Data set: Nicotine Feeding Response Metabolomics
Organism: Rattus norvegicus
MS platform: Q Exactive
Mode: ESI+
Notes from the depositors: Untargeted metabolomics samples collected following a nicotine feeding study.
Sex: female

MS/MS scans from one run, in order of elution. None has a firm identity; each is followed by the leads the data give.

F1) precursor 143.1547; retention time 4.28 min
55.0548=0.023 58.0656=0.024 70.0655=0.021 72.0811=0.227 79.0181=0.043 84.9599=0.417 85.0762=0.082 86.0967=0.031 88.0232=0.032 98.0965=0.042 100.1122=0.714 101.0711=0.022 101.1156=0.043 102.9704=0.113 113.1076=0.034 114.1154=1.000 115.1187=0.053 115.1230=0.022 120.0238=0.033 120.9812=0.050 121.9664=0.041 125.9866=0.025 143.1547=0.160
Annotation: Ion C8H19N2+, likely [M+H]+ of C8H18N2; structure open. (p = 0.75).
Fragment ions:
72.0811: C4H10N+ loss of C4H9N
85.0762: C4H9N2+ loss of C4H10
98.0965: C6H12N+ loss of C2H7N
100.1122: C6H14N+ loss of C2H5N
143.1547: precursor

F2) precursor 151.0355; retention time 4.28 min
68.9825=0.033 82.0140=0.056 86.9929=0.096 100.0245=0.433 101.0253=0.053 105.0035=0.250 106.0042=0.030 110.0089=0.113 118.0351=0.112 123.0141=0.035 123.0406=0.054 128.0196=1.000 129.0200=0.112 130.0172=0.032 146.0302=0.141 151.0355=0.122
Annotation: Likely magnesium adduct ion: MgC5H7N2O2+. (p = 0.79)

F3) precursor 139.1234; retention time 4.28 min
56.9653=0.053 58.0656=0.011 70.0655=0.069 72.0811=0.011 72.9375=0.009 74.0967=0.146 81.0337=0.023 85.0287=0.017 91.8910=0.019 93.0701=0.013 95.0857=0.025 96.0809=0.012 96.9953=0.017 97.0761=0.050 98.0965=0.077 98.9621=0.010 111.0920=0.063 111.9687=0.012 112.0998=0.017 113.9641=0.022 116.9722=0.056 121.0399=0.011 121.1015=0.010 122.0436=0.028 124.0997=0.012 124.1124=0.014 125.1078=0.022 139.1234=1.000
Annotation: Ion formula probably C8H15N2+. The call may need more than this one scan. (p = 0.77).
Fragment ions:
58.0656: C3H8N+ loss of C5H7N
70.0655: C4H8N+ loss of C4H7N
72.0811: C4H10N+ loss of C4H5N
74.0967: C4H12N+ loss of C4H3N
93.0701: C7H9+ loss of CH6N2
95.0857: C7H11+ loss of CH4N2
96.0809: C6H10N+ loss of C2H5N
97.0761: C5H9N2+ loss of C3H6
98.0965: C6H12N+ loss of C2H3N
111.0920: C6H11N2+ loss of C2H4
125.1078: C7H13N2+ loss of CH2
139.1234: precursor

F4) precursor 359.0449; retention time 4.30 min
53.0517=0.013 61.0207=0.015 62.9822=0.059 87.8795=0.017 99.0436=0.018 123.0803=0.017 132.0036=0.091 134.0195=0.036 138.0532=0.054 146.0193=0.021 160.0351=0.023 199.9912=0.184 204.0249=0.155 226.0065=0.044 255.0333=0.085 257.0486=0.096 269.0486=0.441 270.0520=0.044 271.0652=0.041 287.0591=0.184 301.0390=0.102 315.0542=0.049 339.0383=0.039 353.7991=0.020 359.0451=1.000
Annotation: Neutral losses: CO2 to 315.0542. Ranked ion formulas (unconfirmed): C15H11N4O5S+, score 0.44.

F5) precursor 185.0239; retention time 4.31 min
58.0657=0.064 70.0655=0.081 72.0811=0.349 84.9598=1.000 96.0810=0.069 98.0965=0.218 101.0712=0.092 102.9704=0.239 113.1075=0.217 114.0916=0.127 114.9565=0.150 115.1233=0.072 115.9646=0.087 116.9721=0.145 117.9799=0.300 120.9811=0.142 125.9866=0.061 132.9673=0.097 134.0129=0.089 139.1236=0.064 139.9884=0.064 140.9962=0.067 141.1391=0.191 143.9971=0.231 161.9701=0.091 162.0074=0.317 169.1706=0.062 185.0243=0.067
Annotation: Likely inorganic or metal-containing ion. A better scan would help confirm this. (p = 0.78)

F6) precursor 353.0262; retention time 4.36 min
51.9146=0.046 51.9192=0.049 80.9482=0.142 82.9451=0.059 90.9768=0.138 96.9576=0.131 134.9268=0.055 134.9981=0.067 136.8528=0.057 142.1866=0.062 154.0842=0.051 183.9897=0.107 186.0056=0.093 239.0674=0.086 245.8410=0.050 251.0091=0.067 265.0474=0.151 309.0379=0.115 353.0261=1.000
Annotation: Likely inorganic or metal-containing ion. A better scan would help confirm this. (p = 0.78)

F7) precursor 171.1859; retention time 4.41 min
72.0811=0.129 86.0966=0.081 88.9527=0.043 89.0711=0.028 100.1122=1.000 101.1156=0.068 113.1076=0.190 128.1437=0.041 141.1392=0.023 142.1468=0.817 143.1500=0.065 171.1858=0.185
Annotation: Ion C10H23N2+, likely [M+H]+ of C10H22N2; structure open. (p = 0.88).
Possible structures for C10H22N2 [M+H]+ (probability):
N,N,N',N'-tetraethylethene-1,2-diamine, CCN(C=CN(CC)CC)CC (15%)
other (85%)
Fragment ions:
72.0811: C4H10N+ loss of C6H13N
86.0966: C5H12N+ loss of C5H11N
100.1122: C6H14N+ loss of C4H9N
113.1076: C6H13N2+ loss of C4H10
128.1437: C8H18N+ loss of C2H5N
171.1858: precursor

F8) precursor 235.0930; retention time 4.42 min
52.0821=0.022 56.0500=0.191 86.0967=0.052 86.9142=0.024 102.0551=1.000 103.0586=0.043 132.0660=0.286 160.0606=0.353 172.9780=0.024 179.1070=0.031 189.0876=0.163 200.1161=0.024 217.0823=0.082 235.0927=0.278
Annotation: Likely Ethylenediaminetriacetic acid, O=C(O)CNCCN(CC(=O)O)CC(=O)O (C8H14N2O6, [M+H]+). Class: Carboxylic acids and derivatives. (p = 0.70).
Possible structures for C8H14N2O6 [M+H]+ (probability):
Ethylenediaminetriacetic acid, O=C(O)CNCCN(CC(=O)O)CC(=O)O (70%)
other (30%)
Fragment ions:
56.0500: C3H6N+
86.0967: C5H12N+
102.0551: C4H8NO2+ (*CCNCC(=O)O)
132.0660: C5H10NO3+
160.0606: C6H10NO4+ (*CCN(CC(=O)O)CC(=O)O)
189.0876: C7H13N2O4+ loss of CH2O2
217.0823: C8H13N2O5+ loss of H2O
235.0927: precursor

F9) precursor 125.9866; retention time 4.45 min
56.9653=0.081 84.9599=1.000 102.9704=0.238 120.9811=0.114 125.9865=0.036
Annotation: Likely calcium adduct ion: CaC3H4NO2+. (p = 0.65)

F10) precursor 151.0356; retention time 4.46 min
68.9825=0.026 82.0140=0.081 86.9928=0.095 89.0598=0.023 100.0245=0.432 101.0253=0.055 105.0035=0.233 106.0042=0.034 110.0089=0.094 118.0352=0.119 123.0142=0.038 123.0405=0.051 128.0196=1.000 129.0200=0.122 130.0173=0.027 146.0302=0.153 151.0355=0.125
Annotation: Likely magnesium adduct ion: MgC5H7N2O2+. (p = 0.79)

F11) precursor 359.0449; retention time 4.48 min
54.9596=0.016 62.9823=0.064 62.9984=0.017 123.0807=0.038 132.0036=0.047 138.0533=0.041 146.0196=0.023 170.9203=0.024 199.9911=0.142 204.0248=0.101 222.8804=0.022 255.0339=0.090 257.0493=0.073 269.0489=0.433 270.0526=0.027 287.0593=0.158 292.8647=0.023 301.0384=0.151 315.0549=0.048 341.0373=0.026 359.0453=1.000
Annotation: Neutral losses: CO2 to 315.0549. Ranked ion formulas (unconfirmed): C15H11N4O5S+, score 0.55. Top candidate: [M+H]+ of C15H10N4O5S. Under C15H11N4O5S+: assigned ions: 315.0549 C14H11N4O3S+, 301.0384 C13H9N4O3S+, 287.0593 C13H11N4O2S+, 269.0489 C13H9N4OS+, 257.0493 C12H9N4OS+, 255.0339 C12H7N4OS+, 146.0196 C3H4N3O4+.

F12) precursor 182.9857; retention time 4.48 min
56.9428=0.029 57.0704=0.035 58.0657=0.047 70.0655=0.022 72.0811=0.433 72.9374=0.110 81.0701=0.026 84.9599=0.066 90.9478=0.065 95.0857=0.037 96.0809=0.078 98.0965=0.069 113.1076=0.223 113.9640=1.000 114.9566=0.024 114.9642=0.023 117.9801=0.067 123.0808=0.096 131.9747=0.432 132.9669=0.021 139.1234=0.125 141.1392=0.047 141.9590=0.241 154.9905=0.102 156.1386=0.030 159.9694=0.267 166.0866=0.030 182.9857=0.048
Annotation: Likely iron adduct ion: FeC5H7N2O2+. (p = 0.82)

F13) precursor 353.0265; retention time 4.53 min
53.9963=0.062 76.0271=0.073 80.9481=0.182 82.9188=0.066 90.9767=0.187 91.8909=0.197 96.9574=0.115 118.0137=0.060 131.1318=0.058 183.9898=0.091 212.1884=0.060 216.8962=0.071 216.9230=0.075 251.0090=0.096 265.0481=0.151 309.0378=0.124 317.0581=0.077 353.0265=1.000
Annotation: Likely inorganic or metal-containing ion. A better scan would help confirm this. (p = 0.78)

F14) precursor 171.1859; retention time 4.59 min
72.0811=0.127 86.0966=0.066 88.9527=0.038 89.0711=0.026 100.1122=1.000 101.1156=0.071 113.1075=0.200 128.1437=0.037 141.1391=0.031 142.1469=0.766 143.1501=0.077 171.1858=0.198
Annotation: Ion C10H23N2+, likely [M+H]+ of C10H22N2; structure open. (p = 0.88).
Possible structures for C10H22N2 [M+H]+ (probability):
N,N,N',N'-tetraethylethene-1,2-diamine, CCN(C=CN(CC)CC)CC (15%)
other (85%)
Fragment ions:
72.0811: C4H10N+ loss of C6H13N
86.0966: C5H12N+ loss of C5H11N
100.1122: C6H14N+ loss of C4H9N
113.1075: C6H13N2+ loss of C4H10
171.1858: precursor

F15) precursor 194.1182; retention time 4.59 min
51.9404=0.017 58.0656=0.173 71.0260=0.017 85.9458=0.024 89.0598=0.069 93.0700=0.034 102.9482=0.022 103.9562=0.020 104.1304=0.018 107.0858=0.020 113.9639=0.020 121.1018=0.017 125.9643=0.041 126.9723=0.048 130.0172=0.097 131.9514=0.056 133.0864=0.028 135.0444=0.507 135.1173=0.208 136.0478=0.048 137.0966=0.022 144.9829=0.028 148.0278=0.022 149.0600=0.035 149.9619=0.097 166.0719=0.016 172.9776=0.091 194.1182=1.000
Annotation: Ion formula probably C11H16NO2+. (p = 0.66).
Possible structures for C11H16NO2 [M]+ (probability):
(3-carboxyphenyl)methyl-trimethylazanium, C[N+](C)(C)Cc1cccc(C(=O)O)c1 (46%)
(4-carboxyphenyl)methyl-trimethylazanium, C[N+](C)(C)Cc1ccc(C(=O)O)cc1 (5%)
other (49%)
Fragment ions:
58.0656: C3H8N+
93.0700: C7H9+
135.0444: C8H7O2+ loss of C3H9N
135.1173: C10H15+ loss of CHNO2
137.0966: C9H13O+ loss of C2H3NO
149.0600: C9H9O2+ loss of C2H7N
194.1182: precursor
